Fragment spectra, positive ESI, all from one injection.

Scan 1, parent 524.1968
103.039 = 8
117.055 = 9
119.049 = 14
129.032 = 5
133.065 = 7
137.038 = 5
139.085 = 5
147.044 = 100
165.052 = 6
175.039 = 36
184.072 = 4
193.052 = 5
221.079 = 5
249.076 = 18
By mass alone: 117.055 C5H9O3+, 103.039 C4H7O3+. RT 2.8 min.

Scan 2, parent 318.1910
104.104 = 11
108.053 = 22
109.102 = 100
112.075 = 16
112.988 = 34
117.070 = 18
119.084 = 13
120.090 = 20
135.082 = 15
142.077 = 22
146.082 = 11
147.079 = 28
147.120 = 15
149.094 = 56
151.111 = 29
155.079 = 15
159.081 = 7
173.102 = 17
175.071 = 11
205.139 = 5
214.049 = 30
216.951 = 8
By mass alone: 173.102 C6H13N4O2+, 117.070 C9H9+, 109.102 C8H13+. RT 3.6 min.

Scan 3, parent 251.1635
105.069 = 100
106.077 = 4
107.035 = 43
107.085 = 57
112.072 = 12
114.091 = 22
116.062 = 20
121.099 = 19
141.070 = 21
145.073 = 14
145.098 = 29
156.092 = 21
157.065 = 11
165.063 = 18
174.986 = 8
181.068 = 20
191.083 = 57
Composition C15H23O3+; not identified further. This scan alone may not settle the call. Some main peaks are unassigned, so the spectrum may be mixed. RT 4.4 min.

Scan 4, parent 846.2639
119.050 = 14 C8H7O+
147.044 = 91 C9H7O2+
165.054 = 19 C9H9O3+
175.039 = 87 C10H7O3+
193.049 = 100 C10H9O4+
235.059 = 51 C12H11O5+
[M+NH4]+ of C36H44O22; a weak lead is CC(=O)OCC1=CC(O)C2C(C(=O)OC3C(OC4OC=C5C(=O)OC6C=C(COC(C)=O)C4C56)OC(CO)C(O)C3O)=COC(OC3OC(CO)C(O)C(O)C3O)C12 or something close to it. Likely class: Organooxygen compounds. RT 3.2 min.
Structure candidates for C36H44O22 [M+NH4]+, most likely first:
CC(=O)OCC1=CC(O)C2C(C(=O)OC3C(OC4OC=C5C(=O)OC6C=C(COC(C)=O)C4C56)OC(CO)C(O)C3O)=COC(OC3OC(CO)C(O)C(O)C3O)C12, p=39%
CC(=O)OCC1=CC(O)C2C(C(=O)OCC3OC(OC4OC=C5C(=O)OC6C=C(COC(C)=O)C4C56)C(O)C(O)C3O)=COC(OC3OC(CO)C(O)C(O)C3O)C12, p=18%
something else, p=43%

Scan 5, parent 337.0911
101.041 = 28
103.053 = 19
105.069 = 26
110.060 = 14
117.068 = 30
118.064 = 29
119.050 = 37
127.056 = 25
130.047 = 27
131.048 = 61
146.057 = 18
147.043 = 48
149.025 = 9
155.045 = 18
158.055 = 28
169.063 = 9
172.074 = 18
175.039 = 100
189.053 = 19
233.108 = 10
Neutral losses: C6H10O5 to 175.039. By mass alone: 105.069 C8H9+. RT 3.1 min.

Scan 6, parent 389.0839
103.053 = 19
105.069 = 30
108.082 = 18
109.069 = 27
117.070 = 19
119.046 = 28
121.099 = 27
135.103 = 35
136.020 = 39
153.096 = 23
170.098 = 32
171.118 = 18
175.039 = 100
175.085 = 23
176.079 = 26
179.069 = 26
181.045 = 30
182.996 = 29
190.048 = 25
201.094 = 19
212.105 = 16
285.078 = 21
By mass alone: 117.070 C9H9+, 108.082 C7H10N+. RT 3.3 min.

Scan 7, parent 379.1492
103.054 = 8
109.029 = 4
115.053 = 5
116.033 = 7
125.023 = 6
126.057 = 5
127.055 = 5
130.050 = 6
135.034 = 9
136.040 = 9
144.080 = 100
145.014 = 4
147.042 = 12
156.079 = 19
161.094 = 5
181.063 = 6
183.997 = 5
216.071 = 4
By mass alone: 116.033 C4H6NO3+, 103.054 C8H7+. RT 3.1 min.

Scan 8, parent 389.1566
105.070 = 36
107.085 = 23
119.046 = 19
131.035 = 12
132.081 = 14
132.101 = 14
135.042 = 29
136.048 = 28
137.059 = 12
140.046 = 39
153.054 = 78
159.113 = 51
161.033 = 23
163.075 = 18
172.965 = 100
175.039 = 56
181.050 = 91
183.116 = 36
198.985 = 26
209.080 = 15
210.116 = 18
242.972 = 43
By mass alone: 132.081 C9H10N+, 105.070 C8H9+. RT 3.1 min.

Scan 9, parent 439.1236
107.034 = 22 C3H7O4+
107.082 = 29
109.027 = 19 C6H5O2+
112.075 = 18
113.021 = 14
119.047 = 100 C8H7O+
119.084 = 21 C9H11+
123.044 = 34 C7H7O2+
127.039 = 15 C6H7O3+
131.086 = 16 C10H11+
136.045 = 54
147.042 = 36
151.076 = 15 C9H11O2+
155.044 = 17
161.094 = 21 C11H13O+
175.038 = 86 C10H7O3+
193.048 = 28 C10H9O4+
193.966 = 32
195.115 = 33 C15H15+
212.942 = 19
235.049 = 24
265.169 = 15
Ion formula probably C20H23O11+. RT 4.4 min.

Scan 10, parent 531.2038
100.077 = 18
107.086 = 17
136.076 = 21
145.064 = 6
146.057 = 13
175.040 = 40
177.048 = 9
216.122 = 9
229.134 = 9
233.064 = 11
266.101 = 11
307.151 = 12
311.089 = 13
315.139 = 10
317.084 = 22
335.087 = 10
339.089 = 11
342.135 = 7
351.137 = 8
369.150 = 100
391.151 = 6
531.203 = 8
Neutral losses: C6H10O5 to 369.150. By mass alone: 136.076 C8H10NO+, 107.086 C8H11+. RT 3.7 min.

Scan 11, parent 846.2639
119.050 = 7 C8H7O+
147.044 = 100 C9H7O2+
165.052 = 18
175.038 = 90 C10H7O3+
193.049 = 99 C10H9O4+
194.054 = 6
200.061 = 7
235.059 = 36 C12H11O5+
[M+NH4]+ of C36H44O22; a weak lead is CC(=O)OCC1=CC(O)C2C(C(=O)OC3C(OC4OC=C5C(=O)OC6C=C(COC(C)=O)C4C56)OC(CO)C(O)C3O)=COC(OC3OC(CO)C(O)C(O)C3O)C12 or something close to it. Likely class: Organooxygen compounds. RT 3.1 min.
Structure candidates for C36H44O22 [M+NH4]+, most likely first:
CC(=O)OCC1=CC(O)C2C(C(=O)OC3C(OC4OC=C5C(=O)OC6C=C(COC(C)=O)C4C56)OC(CO)C(O)C3O)=COC(OC3OC(CO)C(O)C(O)C3O)C12, p=39%
CC(=O)OCC1=CC(O)C2C(C(=O)OCC3OC(OC4OC=C5C(=O)OC6C=C(COC(C)=O)C4C56)C(O)C(O)C3O)=COC(OC3OC(CO)C(O)C(O)C3O)C12, p=18%
something else, p=43%

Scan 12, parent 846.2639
119.048 = 9 C8H7O+
123.045 = 5 C7H7O2+
147.044 = 99 C9H7O2+
165.055 = 33 C9H9O3+
175.039 = 100 C10H7O3+
193.049 = 92 C10H9O4+
223.069 = 6
235.060 = 51 C12H11O5+
[M+NH4]+ of C36H44O22; a weak lead is CC(=O)OCC1=CC(O)C2C(C(=O)OC3C(OC4OC=C5C(=O)OC6C=C(COC(C)=O)C4C56)OC(CO)C(O)C3O)=COC(OC3OC(CO)C(O)C(O)C3O)C12 or something close to it. Likely class: Organooxygen compounds. RT 3.1 min.
Structure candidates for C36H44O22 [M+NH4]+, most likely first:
CC(=O)OCC1=CC(O)C2C(C(=O)OC3C(OC4OC=C5C(=O)OC6C=C(COC(C)=O)C4C56)OC(CO)C(O)C3O)=COC(OC3OC(CO)C(O)C(O)C3O)C12, p=39%
CC(=O)OCC1=CC(O)C2C(C(=O)OCC3OC(OC4OC=C5C(=O)OC6C=C(COC(C)=O)C4C56)C(O)C(O)C3O)=COC(OC3OC(CO)C(O)C(O)C3O)C12, p=18%
something else, p=43%

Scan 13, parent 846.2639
119.049 = 8 C8H7O+
131.048 = 5 C9H7O+
147.044 = 88 C9H7O2+
165.055 = 18 C9H9O3+
175.039 = 81 C10H7O3+
193.049 = 100 C10H9O4+
235.059 = 23 C12H11O5+
[M+NH4]+ of C36H44O22; a weak lead is CC(=O)OCC1=CC(O)C2C(C(=O)OC3C(OC4OC=C5C(=O)OC6C=C(COC(C)=O)C4C56)OC(CO)C(O)C3O)=COC(OC3OC(CO)C(O)C(O)C3O)C12 or something close to it. Likely class: Organooxygen compounds. RT 3.1 min.
Structure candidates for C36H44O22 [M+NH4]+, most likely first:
CC(=O)OCC1=CC(O)C2C(C(=O)OC3C(OC4OC=C5C(=O)OC6C=C(COC(C)=O)C4C56)OC(CO)C(O)C3O)=COC(OC3OC(CO)C(O)C(O)C3O)C12, p=39%
CC(=O)OCC1=CC(O)C2C(C(=O)OCC3OC(OC4OC=C5C(=O)OC6C=C(COC(C)=O)C4C56)C(O)C(O)C3O)=COC(OC3OC(CO)C(O)C(O)C3O)C12, p=18%
something else, p=43%

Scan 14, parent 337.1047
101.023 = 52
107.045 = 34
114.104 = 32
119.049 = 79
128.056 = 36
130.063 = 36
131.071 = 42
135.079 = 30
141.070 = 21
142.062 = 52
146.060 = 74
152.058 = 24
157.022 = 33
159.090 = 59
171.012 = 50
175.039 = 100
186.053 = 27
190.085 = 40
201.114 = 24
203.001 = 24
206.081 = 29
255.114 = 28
By mass alone: 141.070 C11H9+, 101.023 C4H5O3+. RT 3.7 min.

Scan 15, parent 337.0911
103.053 = 12 C8H7+
110.060 = 8
111.081 = 6 C7H11O+
112.089 = 10
112.112 = 14
115.055 = 7
117.055 = 7 C5H9O3+
119.050 = 18 C8H7O+
129.067 = 15
130.066 = 12
132.081 = 14
135.082 = 9
144.046 = 6
146.058 = 34
147.044 = 14 C9H7O2+
157.005 = 13
160.095 = 23
171.042 = 7
174.053 = 15
175.039 = 100 C10H7O3+
202.120 = 11
215.030 = 10
Ion formula probably C16H17O8+. RT 2.5 min.

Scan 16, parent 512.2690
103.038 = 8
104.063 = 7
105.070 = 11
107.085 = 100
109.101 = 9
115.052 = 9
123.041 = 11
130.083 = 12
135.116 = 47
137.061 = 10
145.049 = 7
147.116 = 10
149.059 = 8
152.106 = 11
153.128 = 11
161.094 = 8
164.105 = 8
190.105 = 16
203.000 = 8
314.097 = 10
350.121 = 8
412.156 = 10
By mass alone: 153.128 C10H17O+, 135.116 C10H15+, 109.101 C8H13+, 107.085 C8H11+, 105.070 C8H9+, 103.038 C4H7O3+. RT 3.8 min.

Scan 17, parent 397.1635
105.070 = 28 C8H9+
109.064 = 16 C7H9O+
116.026 = 24
119.049 = 64 C8H7O+
119.084 = 12 C9H11+
124.968 = 19
126.947 = 18
131.071 = 14
135.048 = 16
146.060 = 15
147.044 = 100 C9H7O2+
163.112 = 13 C11H15O+
169.008 = 14
169.098 = 16
186.982 = 14
191.068 = 16 C11H11O3+
217.139 = 18
229.098 = 15
230.079 = 27
267.112 = 14
271.082 = 14
339.099 = 15
Ion formula probably C23H25O6+. RT 4.0 min.

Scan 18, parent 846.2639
147.044 = 99 C9H7O2+
149.059 = 7 C9H9O2+
165.055 = 27 C9H9O3+
175.039 = 100 C10H7O3+
193.049 = 89 C10H9O4+
235.059 = 48 C12H11O5+
[M+NH4]+ of C36H44O22; a weak lead is CC(=O)OCC1=CC(O)C2C(C(=O)OC3C(OC4OC=C5C(=O)OC6C=C(COC(C)=O)C4C56)OC(CO)C(O)C3O)=COC(OC3OC(CO)C(O)C(O)C3O)C12 or something close to it. Likely class: Organooxygen compounds. RT 3.1 min.
Structure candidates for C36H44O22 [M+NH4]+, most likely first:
CC(=O)OCC1=CC(O)C2C(C(=O)OC3C(OC4OC=C5C(=O)OC6C=C(COC(C)=O)C4C56)OC(CO)C(O)C3O)=COC(OC3OC(CO)C(O)C(O)C3O)C12, p=39%
CC(=O)OCC1=CC(O)C2C(C(=O)OCC3OC(OC4OC=C5C(=O)OC6C=C(COC(C)=O)C4C56)C(O)C(O)C3O)=COC(OC3OC(CO)C(O)C(O)C3O)C12, p=18%
something else, p=43%

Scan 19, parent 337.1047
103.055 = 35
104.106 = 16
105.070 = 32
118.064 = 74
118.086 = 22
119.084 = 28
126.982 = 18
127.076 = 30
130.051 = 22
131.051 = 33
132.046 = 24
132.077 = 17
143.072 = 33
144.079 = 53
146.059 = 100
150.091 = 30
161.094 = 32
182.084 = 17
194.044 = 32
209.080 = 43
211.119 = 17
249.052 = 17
By mass alone: 127.076 C7H11O2+, 118.086 C5H12NO2+, 105.070 C8H9+, 104.106 C5H14NO+. RT 4.0 min.

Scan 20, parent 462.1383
104.108 = 6 C5H14NO+
106.049 = 5 C3H8NO3+
107.049 = 15 C7H7O+
109.011 = 9
111.042 = 7
119.049 = 44 C8H7O+
124.039 = 65 C6H6NO2+
128.063 = 6
133.065 = 6 C9H9O+
137.058 = 9 C8H9O2+
147.044 = 53 C9H7O2+
165.050 = 7
175.039 = 100 C10H7O3+
181.087 = 16 C10H13O3+
207.066 = 23 C11H11O4+
210.989 = 8
228.121 = 7 C11H18NO4+
285.072 = 6 C16H13O5+
289.079 = 7
327.146 = 7
339.109 = 7
360.062 = 7
Ion formula probably C22H24NO10+. RT 3.3 min.

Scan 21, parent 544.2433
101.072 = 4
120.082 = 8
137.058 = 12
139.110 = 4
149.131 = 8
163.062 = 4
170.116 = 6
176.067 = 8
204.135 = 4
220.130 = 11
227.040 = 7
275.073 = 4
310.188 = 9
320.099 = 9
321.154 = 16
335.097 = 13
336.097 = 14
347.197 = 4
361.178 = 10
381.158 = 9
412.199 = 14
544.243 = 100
Neutral losses: C5H8O4 to 412.199. By mass alone: 101.072 C4H9N2O+. RT 3.6 min.

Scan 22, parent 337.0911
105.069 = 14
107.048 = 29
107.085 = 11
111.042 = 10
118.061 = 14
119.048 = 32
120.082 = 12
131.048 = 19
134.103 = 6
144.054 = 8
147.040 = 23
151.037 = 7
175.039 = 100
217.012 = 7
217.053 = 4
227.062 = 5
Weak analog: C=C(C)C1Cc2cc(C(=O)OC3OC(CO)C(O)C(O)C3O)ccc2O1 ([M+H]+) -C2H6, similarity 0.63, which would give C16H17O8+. Neutral losses: C6H10O5 to 175.039. By mass alone: 105.069 C8H9+. RT 3.1 min.

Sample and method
Source: Oldenlandia diffusa
Mass spectrometer: 6545 Q-TOF LC/MS
Preparation in this study: 50% ethanol extract; LC-Q-TOF (Agilent 6545), positive ion mode, data-dependent acquisition.
Extract: 50% ethanol
Material: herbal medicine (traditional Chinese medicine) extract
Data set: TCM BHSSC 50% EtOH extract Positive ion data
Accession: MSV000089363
